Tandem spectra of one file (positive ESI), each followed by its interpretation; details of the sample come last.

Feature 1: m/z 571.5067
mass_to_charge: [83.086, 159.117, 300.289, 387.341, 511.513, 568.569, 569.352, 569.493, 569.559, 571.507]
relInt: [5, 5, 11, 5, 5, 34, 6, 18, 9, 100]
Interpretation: Tentative composition C33H67N2O5+. Another ion of the same compound would help confirm this. Elutes at 807 s.

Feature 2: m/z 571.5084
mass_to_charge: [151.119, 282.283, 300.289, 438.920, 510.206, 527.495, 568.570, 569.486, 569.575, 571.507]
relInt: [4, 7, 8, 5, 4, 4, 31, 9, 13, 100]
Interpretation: Tentative composition C33H67N2O5+. Another ion of the same compound would help confirm this. Elutes at 807 s.

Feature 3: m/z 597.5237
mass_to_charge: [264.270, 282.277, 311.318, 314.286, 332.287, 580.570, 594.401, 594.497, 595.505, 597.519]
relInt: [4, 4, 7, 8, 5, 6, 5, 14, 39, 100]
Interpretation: Ranked ion formulas (unconfirmed): C35H69N2O5+ 0.12. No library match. Elutes at 810 s.

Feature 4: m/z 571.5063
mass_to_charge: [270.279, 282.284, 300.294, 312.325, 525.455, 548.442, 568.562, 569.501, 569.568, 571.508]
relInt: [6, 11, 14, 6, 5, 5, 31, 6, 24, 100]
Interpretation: Tentative composition C33H67N2O5+. Another ion of the same compound would help confirm this. Elutes at 811 s.

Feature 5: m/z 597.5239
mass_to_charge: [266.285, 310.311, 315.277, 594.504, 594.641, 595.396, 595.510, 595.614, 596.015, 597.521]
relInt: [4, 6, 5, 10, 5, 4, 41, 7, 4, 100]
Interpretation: Ranked ion formulas (unconfirmed): C35H69N2O5+ 0.09. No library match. Elutes at 811 s.

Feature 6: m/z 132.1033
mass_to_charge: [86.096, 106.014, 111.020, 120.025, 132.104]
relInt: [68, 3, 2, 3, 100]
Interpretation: Likely formula C6H13NO2 ([M+H]+, ion C6H14NO2+). Estimated probability 0.80. Elutes at 812 s.
Possible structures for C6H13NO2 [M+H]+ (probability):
Isoleucine, CCC(C)C(N)C(=O)O (27%)
Leucine, CC(C)CC(N)C(=O)O (5%)
something else (68%)
Fragment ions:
132.104: C6H14NO2+ (precursor)
86.096: C5H12N+ (loss of CH2O2)

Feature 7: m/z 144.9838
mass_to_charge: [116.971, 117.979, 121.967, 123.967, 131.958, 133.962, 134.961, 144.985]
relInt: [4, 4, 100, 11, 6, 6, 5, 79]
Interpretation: Tentative composition C5H2N2NaS+. This scan alone may not settle the call. Some main peaks are unassigned, so the spectrum may be mixed. Elutes at 815 s.

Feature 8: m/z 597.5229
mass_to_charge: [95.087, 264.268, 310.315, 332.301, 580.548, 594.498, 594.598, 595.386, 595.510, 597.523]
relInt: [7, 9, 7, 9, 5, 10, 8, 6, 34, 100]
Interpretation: Small ions: 95.087 C7H11+. Ranked ion formulas (unconfirmed): C35H69N2O5+ 0.11. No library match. Elutes at 816 s.

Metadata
Organism or sample type: Mus musculus
Instrument: maXis
Antibiotics: none
Time: 6 months
Health: obese, CD8KO
Extract: ethanol-water (9:1)
Material: feces
Treatment: high-fat diet
Strain: C57Bl/6
Genotype: Cd8a knockout
Method: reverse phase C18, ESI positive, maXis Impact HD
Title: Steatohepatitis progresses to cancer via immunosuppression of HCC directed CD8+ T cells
